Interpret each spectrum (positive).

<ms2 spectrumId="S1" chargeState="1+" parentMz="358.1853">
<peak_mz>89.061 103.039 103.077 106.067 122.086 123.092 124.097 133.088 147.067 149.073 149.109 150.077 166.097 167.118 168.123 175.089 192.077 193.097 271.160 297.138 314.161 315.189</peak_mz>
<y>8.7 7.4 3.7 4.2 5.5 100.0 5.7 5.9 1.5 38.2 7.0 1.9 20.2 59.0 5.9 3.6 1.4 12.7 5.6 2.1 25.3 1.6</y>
<ion>"" "C4H7O3+" "" "C7H8N+" "" "C7H11N2+" "" "" "" "C8H9N2O+" "C9H13N2+" "" "C8H12N3O+" "C9H15N2O+" "" "" "" "C10H13N2O2+" "" "" "C16H20N5O2+ (C2H4O lost)" ""</ion>
</ms2>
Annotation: Likely formula C18H23N5O3 ([M+H]+, ion C18H24N5O3+). Estimated probability 0.87. It comes off at 105 s.

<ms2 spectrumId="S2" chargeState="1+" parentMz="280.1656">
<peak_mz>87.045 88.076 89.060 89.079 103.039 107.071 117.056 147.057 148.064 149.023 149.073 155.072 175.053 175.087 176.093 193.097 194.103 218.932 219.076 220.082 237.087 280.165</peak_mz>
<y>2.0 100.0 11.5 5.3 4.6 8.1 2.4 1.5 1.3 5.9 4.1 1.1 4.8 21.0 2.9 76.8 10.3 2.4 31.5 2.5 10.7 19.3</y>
<ion>"" "C4H10NO+" "" "" "C4H7O3+" "C4H11O3+" "" "" "" "C8H5O3+" "C8H9N2O+" "" "" "C10H11N2O+" "" "C10H13N2O2+ (C4H9NO lost)" "" "" "" "" "" "C14H22N3O3+ (precursor)"</ion>
</ms2>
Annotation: Tentative composition C14H22N3O3+. Estimated probability 0.52. It comes off at 106 s.

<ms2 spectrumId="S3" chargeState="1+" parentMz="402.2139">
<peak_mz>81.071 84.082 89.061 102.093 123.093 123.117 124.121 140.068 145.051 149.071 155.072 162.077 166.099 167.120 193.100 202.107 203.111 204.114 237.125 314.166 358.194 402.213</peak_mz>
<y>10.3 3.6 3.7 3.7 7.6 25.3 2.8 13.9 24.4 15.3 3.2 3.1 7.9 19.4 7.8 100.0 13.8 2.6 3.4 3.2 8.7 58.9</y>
<ion>"C6H9+" "" "" "" "" "C9H15+" "" "" "C6H9O4+" "" "" "" "" "" "" "C9H16NO4+" "" "" "" "" "" "C19H32NO8+ (precursor)"</ion>
</ms2>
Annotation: Likely formula C19H31NO8 ([M+H]+, ion C19H32NO8+). A better scan would help confirm this. Estimated probability 0.91. It comes off at 106 s.
Possible structures for C19H31NO8 [M+H]+ (probability): CC1(C)CC(OC(=O)CCC(=O)O)CC(C)(C)N1CCOC(=O)CCC(=O)O (in silico), p=0.20; other, p=0.80

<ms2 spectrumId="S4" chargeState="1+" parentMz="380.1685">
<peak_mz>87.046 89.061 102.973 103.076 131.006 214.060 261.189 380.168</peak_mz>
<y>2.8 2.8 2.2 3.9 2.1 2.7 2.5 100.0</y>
<ion>"C4H7O2+" "" "" "C5H11O2+" "" "" "" "C18H23N5NaO3+ (precursor)"</ion>
</ms2>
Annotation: Likely formula C18H23N5O3 ([M+Na]+, ion C18H23N5NaO3+). Another ion of the same compound would help confirm this. Estimated probability 0.81. It comes off at 106 s.

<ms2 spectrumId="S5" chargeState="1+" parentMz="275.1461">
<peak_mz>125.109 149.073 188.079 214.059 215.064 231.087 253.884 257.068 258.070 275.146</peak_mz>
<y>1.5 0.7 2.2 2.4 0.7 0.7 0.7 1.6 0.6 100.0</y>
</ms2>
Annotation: The ion is C11H24NaO6+. Another ion of the same compound would help confirm this. It comes off at 109 s.

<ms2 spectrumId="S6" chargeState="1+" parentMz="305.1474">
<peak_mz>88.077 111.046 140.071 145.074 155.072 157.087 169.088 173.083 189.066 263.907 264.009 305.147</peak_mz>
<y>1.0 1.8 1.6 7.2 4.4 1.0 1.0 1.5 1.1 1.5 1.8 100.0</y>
<ion>"C4H10NO+" "C6H7O2+" "" "C7H10N2Na+" "" "C8H13O3+" "C9H13O3+" "" "C8H10N2NaO2+" "" "" "C14H22N2NaO4+ (precursor)"</ion>
</ms2>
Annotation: Likely formula C14H22N2O4 ([M+Na]+, ion C14H22N2NaO4+). Another ion of the same compound would help confirm this. Estimated probability 0.84. It comes off at 110 s.

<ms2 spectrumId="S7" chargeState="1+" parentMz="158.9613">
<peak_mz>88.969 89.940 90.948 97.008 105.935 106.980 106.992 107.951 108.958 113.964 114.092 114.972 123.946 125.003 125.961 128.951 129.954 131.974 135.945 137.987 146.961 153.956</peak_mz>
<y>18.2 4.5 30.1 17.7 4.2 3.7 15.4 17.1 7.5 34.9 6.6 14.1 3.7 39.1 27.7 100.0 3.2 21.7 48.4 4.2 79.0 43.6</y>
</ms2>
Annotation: Reads as inorganic or metal-containing ion. Estimated probability 0.80. It comes off at 111 s.

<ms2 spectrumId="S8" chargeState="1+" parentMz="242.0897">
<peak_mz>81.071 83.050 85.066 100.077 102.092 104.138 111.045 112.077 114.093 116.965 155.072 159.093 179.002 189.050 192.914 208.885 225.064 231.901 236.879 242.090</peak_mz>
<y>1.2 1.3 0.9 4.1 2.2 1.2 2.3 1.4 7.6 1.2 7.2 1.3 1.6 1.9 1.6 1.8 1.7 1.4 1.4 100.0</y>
<ion>"C6H9+" "C5H7O+" "C5H9O+" "C5H10NO+" "" "" "C6H7O2+" "C6H10NO+" "" "" "" "C10H11N2+ (CH2NNaO2 lost)" "" "" "" "" "C11H10N2NaO2+ (NH3 lost)" "" "" "C11H13N3NaO2+ (precursor)"</ion>
</ms2>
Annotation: The ion is C11H13N3NaO2+. Another ion of the same compound would help confirm this. Estimated probability 0.98. It comes off at 112 s.

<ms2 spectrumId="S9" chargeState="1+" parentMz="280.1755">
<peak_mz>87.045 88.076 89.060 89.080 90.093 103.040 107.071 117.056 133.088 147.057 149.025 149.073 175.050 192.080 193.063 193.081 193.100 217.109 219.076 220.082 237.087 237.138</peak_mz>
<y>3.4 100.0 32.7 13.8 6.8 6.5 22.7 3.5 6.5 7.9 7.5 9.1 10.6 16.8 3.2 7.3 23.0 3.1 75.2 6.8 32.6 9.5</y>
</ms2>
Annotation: Tentative composition C12H26NO6+. A better scan would help confirm this. It comes off at 112 s.

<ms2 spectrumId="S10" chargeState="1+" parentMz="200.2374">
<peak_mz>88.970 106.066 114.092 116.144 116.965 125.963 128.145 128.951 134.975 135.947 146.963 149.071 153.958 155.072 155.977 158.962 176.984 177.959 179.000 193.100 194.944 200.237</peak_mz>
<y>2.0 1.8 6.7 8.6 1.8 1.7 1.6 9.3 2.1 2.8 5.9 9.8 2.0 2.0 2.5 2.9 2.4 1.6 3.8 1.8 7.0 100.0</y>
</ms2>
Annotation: Tentative composition C13H30N+. It comes off at 112 s.

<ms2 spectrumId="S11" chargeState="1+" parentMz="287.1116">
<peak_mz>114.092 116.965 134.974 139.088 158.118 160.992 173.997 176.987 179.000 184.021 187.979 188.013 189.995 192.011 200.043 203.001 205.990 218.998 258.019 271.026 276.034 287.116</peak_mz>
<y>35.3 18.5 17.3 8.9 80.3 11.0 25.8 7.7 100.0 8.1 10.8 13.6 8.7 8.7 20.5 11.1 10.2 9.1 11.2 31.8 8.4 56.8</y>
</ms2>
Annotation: Tentative composition C12H16N4NaO3+. Another ion of the same compound would help confirm this. It comes off at 113 s.

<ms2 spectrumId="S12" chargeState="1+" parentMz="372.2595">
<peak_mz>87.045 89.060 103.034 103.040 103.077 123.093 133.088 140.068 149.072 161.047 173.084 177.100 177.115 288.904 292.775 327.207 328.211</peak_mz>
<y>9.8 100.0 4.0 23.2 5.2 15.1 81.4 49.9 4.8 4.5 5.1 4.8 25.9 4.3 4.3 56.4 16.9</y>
<ion>"C4H7O2+" "C4H9O2+" "" "C4H7O3+" "C5H11O2+" "" "C6H13O3+" "" "" "C6H9O5+" "" "" "C8H17O4+" "" "" "" ""</ion>
</ms2>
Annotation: Likely formula C16H34O8 ([M+NH4]+, ion C16H38NO8+). Class: Organooxygen compounds. A better scan would help confirm this. Estimated probability 0.81. It comes off at 114 s.
Possible structures for C16H34O8 [M+NH4]+ (probability): CCOCCOCCOCCOCCOCCOCCOCCO, p=0.30; CCC(O)COCCOCCOCCOCCOCCOCCO, p=0.04; other, p=0.66

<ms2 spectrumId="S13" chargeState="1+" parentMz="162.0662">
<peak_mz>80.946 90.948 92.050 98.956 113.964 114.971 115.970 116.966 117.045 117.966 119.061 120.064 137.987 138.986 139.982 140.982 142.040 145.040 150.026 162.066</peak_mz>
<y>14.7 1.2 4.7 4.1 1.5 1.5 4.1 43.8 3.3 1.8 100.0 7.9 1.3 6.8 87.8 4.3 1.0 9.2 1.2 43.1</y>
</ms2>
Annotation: Likely formula C8H7N3O ([M+H]+, ion C8H8N3O+). Much of the strong signal is not assigned to this ion. It comes off at 115 s.

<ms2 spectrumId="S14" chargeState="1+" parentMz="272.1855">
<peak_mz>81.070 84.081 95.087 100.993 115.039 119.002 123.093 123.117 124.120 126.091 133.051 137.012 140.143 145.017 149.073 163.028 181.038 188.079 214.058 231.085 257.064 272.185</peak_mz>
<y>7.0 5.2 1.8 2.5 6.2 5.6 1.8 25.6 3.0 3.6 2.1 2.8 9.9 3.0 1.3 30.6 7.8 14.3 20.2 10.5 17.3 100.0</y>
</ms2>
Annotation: Tentative composition C14H26NO4+. A better scan would help confirm this. It comes off at 115 s.

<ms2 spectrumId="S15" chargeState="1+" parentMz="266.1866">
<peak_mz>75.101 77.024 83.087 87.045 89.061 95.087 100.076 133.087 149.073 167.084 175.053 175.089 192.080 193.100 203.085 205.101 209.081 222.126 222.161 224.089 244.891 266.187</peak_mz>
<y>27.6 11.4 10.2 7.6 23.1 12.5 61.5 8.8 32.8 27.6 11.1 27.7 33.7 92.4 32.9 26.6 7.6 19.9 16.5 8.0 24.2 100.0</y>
<ion>"" "" "C6H11+" "C4H7O2+" "" "C7H11+" "C5H10NO+" "" "C8H9N2O+" "C8H11N2O2+ (C6H13N lost)" "" "" "" "C10H13N2O2+ (C4H11N lost)" "" "" "" "C11H16N3O2+ (C3H8 lost)" "C12H20N3O+ (C2H4O lost)" "" "" "C14H24N3O2+ (precursor)"</ion>
</ms2>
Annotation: The ion is C14H24N3O2+. A better scan would help confirm this. Estimated probability 0.97. It comes off at 116 s.

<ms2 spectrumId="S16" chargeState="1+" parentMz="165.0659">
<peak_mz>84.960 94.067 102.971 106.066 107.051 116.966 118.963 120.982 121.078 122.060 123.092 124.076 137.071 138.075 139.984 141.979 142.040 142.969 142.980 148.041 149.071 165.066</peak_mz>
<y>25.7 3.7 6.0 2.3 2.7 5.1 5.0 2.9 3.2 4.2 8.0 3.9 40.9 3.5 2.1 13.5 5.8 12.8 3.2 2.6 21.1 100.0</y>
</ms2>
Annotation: Tentative composition C8H9N2O2+. It comes off at 117 s.

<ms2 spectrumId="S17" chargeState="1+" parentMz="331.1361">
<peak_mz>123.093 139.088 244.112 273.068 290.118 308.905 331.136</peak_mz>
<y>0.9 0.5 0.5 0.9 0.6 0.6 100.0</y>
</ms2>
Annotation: The ion is C13H24NaO8+. Another ion of the same compound would help confirm this. It comes off at 117 s.

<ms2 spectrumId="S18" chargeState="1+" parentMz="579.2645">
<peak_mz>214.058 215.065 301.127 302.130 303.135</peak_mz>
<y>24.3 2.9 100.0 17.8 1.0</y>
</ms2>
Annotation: Likely formula C13H18N4O3 ([2M+Na]+, ion C26H36N8NaO6+). Another ion of the same compound would help confirm this. Estimated probability 0.75. It comes off at 117 s.

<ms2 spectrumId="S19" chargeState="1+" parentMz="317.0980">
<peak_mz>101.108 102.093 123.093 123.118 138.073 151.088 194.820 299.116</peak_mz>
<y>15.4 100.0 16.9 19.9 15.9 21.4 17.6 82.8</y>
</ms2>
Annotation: Low-mass fragments fit 123.118 C9H15+, 123.093 C7H11N2+, 101.108 C5H13N2+. It comes off at 118 s.

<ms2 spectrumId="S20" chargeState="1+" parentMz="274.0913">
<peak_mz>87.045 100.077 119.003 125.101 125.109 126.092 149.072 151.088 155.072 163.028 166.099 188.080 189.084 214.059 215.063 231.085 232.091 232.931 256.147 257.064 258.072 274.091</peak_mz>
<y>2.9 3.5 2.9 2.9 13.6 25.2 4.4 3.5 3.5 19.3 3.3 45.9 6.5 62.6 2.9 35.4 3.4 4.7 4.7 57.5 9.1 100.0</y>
<ion>"C4H7O2+" "C5H10NO+" "" "" "C7H13N2+" "C7H12NO+" "C8H9N2O+" "C8H11N2O+" "" "" "C8H12N3O+" "" "" "C9H9N3NaO2+ (CH4N2O lost)" "" "C9H12N4NaO2+ (HNCO lost)" "" "" "" "C10H10N4NaO3+ (NH3 lost)" "" "C10H13N5NaO3+ (precursor)"</ion>
</ms2>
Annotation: Tentative composition C10H13N5NaO3+. Estimated probability 0.59. It comes off at 118 s.

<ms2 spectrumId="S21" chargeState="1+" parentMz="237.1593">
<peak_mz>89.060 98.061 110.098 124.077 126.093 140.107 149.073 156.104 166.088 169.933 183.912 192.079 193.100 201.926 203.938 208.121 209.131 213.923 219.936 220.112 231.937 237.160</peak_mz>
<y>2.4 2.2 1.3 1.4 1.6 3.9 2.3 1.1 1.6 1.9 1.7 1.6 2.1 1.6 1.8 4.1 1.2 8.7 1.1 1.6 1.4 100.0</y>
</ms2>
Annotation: Mass differences fit C2H4 to 209.131. Low-mass fragments fit 156.104 C8H14NO2+, 110.098 C7H12N+, 89.060 C4H9O2+. Commonly read as 89.060 (polyethylene glycol unit), though other structures fit. It comes off at 119 s.

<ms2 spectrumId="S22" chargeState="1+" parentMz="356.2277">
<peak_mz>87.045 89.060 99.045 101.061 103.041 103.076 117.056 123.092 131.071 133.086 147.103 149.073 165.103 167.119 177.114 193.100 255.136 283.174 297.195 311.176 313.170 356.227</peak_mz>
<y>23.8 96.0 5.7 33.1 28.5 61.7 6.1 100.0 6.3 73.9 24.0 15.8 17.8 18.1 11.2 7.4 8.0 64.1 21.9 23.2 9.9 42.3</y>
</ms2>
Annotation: Low-mass fragments fit 89.060 C4H9O2+, 87.045 C4H7O2+. Commonly read as 89.060 (polyethylene glycol unit), though other structures fit. It comes off at 122 s.

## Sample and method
Sample origin: Homo sapiens
Instrument: Q Exactive
Study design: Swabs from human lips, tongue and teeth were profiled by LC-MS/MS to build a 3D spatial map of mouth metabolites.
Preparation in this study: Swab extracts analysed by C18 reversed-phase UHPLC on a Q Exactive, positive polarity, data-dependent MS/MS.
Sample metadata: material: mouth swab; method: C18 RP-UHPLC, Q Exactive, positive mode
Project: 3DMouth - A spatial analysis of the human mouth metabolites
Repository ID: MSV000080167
